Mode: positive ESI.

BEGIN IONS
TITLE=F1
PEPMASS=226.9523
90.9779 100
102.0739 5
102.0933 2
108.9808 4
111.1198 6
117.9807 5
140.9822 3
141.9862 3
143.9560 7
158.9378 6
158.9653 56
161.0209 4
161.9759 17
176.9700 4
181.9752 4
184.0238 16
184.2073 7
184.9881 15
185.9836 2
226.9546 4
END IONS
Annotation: Reads as inorganic or metal-containing ion. Eluted at 14.6 min.

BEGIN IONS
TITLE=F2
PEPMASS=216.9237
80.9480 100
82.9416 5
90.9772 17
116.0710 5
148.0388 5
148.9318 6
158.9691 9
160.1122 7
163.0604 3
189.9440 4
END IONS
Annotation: Reads as salt cluster ion (C2O2ClF3Na3+). Eluted at 14.6 min.

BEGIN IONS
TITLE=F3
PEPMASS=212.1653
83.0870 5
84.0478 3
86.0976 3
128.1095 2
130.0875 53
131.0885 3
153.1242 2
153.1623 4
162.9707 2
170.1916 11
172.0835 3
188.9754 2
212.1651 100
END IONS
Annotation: The ion is C12H22NO2+. A better scan would help confirm this. Eluted at 14.6 min.

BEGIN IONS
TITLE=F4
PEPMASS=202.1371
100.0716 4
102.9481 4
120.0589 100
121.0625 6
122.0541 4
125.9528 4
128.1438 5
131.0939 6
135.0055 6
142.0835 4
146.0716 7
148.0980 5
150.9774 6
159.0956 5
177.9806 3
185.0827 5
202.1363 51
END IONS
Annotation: Best ion formula, uncertain: C11H21ClN+. A better scan would help confirm this. Eluted at 14.6 min.

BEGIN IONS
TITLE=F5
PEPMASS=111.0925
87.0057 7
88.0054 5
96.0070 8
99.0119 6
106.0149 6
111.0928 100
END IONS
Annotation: Best ion formula, uncertain: C6H11N2+. A better scan would help confirm this. Eluted at 14.6 min.

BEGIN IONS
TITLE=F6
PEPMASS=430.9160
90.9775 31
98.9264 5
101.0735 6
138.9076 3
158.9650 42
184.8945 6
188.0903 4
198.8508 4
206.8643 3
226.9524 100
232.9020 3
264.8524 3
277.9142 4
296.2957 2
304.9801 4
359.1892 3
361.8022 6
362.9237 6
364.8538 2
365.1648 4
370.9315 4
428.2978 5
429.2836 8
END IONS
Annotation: Reads as inorganic or metal-containing ion. Eluted at 14.6 min.

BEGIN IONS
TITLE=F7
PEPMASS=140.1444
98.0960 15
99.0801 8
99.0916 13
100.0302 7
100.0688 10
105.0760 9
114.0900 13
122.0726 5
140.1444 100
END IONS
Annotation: Best ion formula, uncertain: C9H18N+. A better scan would help confirm this. Eluted at 14.7 min.

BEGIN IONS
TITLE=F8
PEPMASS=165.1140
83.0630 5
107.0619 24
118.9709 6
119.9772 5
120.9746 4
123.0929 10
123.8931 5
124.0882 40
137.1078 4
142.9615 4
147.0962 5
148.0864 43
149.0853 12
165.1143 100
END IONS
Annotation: The ion is C8H13N4+. A better scan would help confirm this. Eluted at 14.7 min.

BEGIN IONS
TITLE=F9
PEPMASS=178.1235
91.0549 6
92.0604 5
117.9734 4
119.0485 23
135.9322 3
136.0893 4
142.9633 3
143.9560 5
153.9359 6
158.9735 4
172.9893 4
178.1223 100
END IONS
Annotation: Best ion formula, uncertain: C11H16NO+. Eluted at 14.7 min.

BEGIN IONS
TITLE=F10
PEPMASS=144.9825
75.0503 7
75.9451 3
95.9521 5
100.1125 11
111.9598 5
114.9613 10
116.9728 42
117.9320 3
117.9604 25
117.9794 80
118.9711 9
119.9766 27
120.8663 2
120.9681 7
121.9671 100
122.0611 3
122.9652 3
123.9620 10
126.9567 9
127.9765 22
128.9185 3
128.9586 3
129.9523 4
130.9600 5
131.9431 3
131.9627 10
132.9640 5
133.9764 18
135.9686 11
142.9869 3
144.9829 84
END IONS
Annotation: Reads as inorganic or metal-containing ion. Eluted at 14.7 min.

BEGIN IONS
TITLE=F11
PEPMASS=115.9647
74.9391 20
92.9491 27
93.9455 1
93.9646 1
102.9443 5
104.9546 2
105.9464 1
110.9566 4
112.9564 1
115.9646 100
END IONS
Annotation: Reads as inorganic or metal-containing ion. Eluted at 14.7 min.

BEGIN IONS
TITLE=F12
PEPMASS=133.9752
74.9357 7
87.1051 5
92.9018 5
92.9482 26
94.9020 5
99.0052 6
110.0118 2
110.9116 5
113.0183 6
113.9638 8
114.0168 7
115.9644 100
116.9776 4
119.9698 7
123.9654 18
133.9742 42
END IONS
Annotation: Reads as inorganic or metal-containing ion. Eluted at 14.7 min.

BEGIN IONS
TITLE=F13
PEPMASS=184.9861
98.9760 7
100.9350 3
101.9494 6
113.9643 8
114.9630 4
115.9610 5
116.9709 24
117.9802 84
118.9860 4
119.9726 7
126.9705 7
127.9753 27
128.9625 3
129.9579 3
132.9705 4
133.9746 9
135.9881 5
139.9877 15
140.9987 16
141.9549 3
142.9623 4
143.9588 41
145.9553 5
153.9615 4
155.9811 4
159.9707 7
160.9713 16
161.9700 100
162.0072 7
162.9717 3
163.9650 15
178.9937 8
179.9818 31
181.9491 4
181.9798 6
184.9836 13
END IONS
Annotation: Reads as inorganic or metal-containing ion. Eluted at 14.8 min.

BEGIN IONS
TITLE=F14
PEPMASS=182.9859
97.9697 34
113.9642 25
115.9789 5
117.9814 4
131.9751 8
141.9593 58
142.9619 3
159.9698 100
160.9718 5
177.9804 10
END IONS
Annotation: Reads as inorganic or metal-containing ion. Eluted at 14.8 min.

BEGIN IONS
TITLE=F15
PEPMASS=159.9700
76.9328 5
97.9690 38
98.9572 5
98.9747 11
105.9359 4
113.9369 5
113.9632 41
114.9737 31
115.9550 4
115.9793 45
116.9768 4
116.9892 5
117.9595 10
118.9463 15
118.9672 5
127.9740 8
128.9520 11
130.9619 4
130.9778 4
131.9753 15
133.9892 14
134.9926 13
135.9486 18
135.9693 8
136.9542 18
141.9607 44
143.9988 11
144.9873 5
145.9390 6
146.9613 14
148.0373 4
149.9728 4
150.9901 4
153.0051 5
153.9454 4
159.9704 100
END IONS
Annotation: Best ion formula, uncertain: C4H2NO4S+. Eluted at 14.8 min.

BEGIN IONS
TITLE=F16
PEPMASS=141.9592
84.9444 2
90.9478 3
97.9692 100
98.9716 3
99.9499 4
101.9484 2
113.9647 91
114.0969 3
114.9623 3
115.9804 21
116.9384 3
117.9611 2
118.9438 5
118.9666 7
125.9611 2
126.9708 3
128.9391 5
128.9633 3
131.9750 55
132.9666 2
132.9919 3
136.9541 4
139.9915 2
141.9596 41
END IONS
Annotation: Reads as inorganic or metal-containing ion. Eluted at 14.8 min.

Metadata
Organism: Mus musculus
Acquired on: maXis
Preparation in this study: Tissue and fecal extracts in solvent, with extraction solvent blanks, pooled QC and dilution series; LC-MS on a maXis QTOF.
Study design: Untargeted metabolomics of mouse tissues (feces, cecum, small and fetal intestine, placenta, brain) in a murine model of autism. Dams were given Streptococcus or saline, and PIC or saline control treatments, and offspring and maternal samples were profiled.
Project: CalTech murine model autism study
Accession: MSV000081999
